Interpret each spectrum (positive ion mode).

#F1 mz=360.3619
66.9840;28 / 91.0542;100 "C7H7+" /
268.2978;30 / 360.3642;61 "C25H46N+ precursor"
What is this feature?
Tentatively Cetalkonium, CCCCCCCCCCCCCCCC[N+](C)(C)Cc1ccccc1 or a related isomer (C25H46N, [M]+). Class: Benzene and substituted derivatives. This scan alone may not settle the call. Confidence 0.60. The spectrum may be mixed. Eluted at 1124 s. Energy setting: 50.
Possible structures for C25H46N [M]+ (probability): Cetalkonium, CCCCCCCCCCCCCCCC[N+](C)(C)Cc1ccccc1: 44%; other: 56%

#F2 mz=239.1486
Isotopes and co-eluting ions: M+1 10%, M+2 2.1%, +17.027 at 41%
86.8657;17 / 89.0596;100 "C4H9O2+" /
133.0861;25 "C6H13O3+" / 223.2015;17
Which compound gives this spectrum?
Tentatively pentaethylene glycol, OCCOCCOCCOCCOCCO (C10H22O6, [M+H]+). Confidence 0.57. Eluted at 1125 s. Energy setting: 50.
Possible structures for C10H22O6 [M+H]+ (probability): pentaethylene glycol, OCCOCCOCCOCCOCCO: 57%; other: 43%

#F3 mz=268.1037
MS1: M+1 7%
113.9621;9 / 124.8780;8 /
126.8497;9 / 136.0618;100 "C5H6N5+"
Which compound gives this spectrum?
Ion formula probably C10H14N5O4+. Confidence 0.90. Eluted at 1125 s. Energy setting: 50.
Possible structures for C10H13N5O4 [M+H]+ (probability): 2-(hydroxymethyl)-5-(2-imino-1H-purin-9-yl)oxolane-3,4-diol, N=c1nc2c(c[nH]1)ncn2C1OC(CO)C(O)C1O: 21%; Adenosine, Nc1ncnc2c1ncn2C1OC(CO)C(O)C1O: 4%; 2-(6-aminopurin-9-yl)oxane-3,4,5-triol, Nc1ncnc2c1ncn2C1OCC(O)C(O)C1O: 4%; other: 71%

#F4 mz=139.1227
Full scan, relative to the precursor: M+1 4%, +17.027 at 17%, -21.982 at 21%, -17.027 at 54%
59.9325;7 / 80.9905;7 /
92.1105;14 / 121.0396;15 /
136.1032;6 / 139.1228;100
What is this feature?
Ion formula probably C8H15N2+. Eluted at 1125 s. Energy setting: 50.

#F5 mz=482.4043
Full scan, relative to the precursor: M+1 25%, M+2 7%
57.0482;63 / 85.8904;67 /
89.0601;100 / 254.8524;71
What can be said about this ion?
Ion formula probably C25H56NO7+. This scan alone may not settle the call. Much of the strong signal is not assigned to this ion. Eluted at 1125 s. Energy setting: 50.

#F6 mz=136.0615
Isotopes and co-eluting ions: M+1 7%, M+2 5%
115.9128;8 / 119.0353;11 "C5H3N4+" /
136.0618;100 "C5H6N5+ precursor"
Which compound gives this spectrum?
The ion is C5H6N5+. This scan alone may not settle the call. Confidence 0.93. Eluted at 1125 s. Energy setting: 50.

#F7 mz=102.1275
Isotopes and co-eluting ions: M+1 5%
46.0652;3 "C2H8N+" / 58.0651;4 "C3H8N+" /
74.0965;12 "C4H12N+" / 88.9378;2 /
102.1276;100 "C6H16N+ precursor"
Which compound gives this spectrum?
[M+H]+ of C6H15N, probably Triethylamine, CCN(CC)CC. Class: Organonitrogen compounds. Confidence 0.71. Eluted at 1126 s. Energy setting: 50.
Possible structures for C6H15N [M+H]+ (probability): Triethylamine, CCN(CC)CC: 71%; other: 29%

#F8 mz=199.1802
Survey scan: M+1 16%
59.0334;15 / 74.0965;100 "C4H12N+" /
100.0759;20 "C5H10NO+" / 199.1812;24 "C11H23N2O+ precursor"
Best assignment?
Likely formula C11H22N2O ([M+H]+, ion C11H23N2O+). Class: Organic carbonic acids and derivatives. Confidence 0.86. Eluted at 1126 s. Energy setting: 50.
Possible structures for C11H22N2O [M+H]+ (probability): 3-cyclohexyl-1,1-diethylurea, CCN(CC)C(=O)NC1CCCCC1: 44%; other: 56%

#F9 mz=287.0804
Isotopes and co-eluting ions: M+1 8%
81.0698;32 "C6H9+" / 97.0054;37 "CH6O3P+" /
104.0782;17 / 111.0202;27 "C2H8O3P+" /
146.1120;18 / 177.0678;100 "C7H14O3P+" /
180.0807;59 / 181.0904;21
Identity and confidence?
Ion formula probably C9H21O6P2+. Confidence 0.70. Eluted at 1127 s. Energy setting: 50.
Possible structures for C9H20O6P2 [M+H]+ (probability): CCC1(COP(C)(=O)OC)COP(C)(=O)OC1: 27%; other: 73%

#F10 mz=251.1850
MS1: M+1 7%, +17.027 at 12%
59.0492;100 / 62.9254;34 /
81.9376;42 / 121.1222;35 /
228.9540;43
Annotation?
Ion formula probably C12H27O5+. This scan alone may not settle the call. Much of the strong signal is not assigned to this ion. Eluted at 1127 s. Energy setting: 50.

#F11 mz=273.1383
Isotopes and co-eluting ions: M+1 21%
87.0680;30 / 98.8602;25 /
109.0394;26 / 180.0810;100 "C13H10N+"
What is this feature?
Ion formula probably C19H17N2+. This scan alone may not settle the call. Confidence 0.87. Eluted at 1127 s. Energy setting: 50.
Possible structures for C19H16N2 [M+H]+ (probability): N,N'-diphenylbenzenecarboximidamide, c1ccc(N=C(Nc2ccccc2)c2ccccc2)cc1: 10%; other: 90%

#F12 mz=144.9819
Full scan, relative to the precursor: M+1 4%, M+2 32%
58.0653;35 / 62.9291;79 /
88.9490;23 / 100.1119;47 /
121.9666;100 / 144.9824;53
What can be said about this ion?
Reads as inorganic or metal-containing ion. Confidence 0.65. Eluted at 1127 s. Energy setting: 50.

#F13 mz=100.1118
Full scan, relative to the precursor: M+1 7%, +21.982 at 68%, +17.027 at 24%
55.0542;25 "C4H7+" / 66.9336;14 /
100.1117;100 "C6H14N+ precursor"
Identity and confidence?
The ion is C6H14N+. This scan alone may not settle the call. Confidence 0.98. Eluted at 1128 s. Energy setting: 50.

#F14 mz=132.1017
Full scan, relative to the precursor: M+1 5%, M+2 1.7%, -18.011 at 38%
44.0495;14 "C2H6N+" / 50.9797;7 /
86.0964;100 "C5H12N+" / 88.0759;8 "C4H10NO+" /
132.1019;11 "C6H14NO2+ precursor"
Best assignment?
Likely formula C6H13NO2 ([M+H]+, ion C6H14NO2+). Class: Carboxylic acids and derivatives. Confidence 0.86. Eluted at 1129 s. Energy setting: 50.
Possible structures for C6H13NO2 [M+H]+ (probability): Leucine, CC(C)CC(N)C(=O)O: 18%; other: 82%

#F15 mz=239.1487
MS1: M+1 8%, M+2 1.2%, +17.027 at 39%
89.0596;100 "C4H9O2+" / 133.0871;19 /
219.9711;22 / 221.9651;19
Identity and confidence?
Tentatively pentaethylene glycol, OCCOCCOCCOCCOCCO (C10H22O6, [M+H]+). Confidence 0.59. Eluted at 1129 s. Energy setting: 50.
Possible structures for C10H22O6 [M+H]+ (probability): pentaethylene glycol, OCCOCCOCCOCCOCCO: 59%; other: 41%

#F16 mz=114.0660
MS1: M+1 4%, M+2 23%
44.0494;82 "C2H6N+" / 58.0651;4 "C3H8N+" /
68.0497;7 / 70.0653;4 /
72.0805;8 / 72.9483;4 /
86.0715;9 "C3H8N3+" / 114.0660;100 "C4H8N3O+ precursor"
Best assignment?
[M+H]+ of C4H7N3O, probably Creatinine, CN1CC(=O)NC1=N. Class: Carboxylic acids and derivatives. Confidence 0.86. Eluted at 1129 s. Energy setting: 50.
Possible structures for C4H7N3O [M+H]+ (probability): Creatinine, CN1CC(=O)NC1=N: 86%; other: 14%

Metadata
Sample origin: Homo sapiens (uninfected)
Instrument: Thermo Orbitrap Exploris 240
Sample: time: 8 h; material: red blood cells; health: uninfected; treatment: vehicle (DMSO); chromatography: HILIC; Atlantis Premier BEH Z-HILIC (100 x 2.1mm, 1.7um)
Dataset: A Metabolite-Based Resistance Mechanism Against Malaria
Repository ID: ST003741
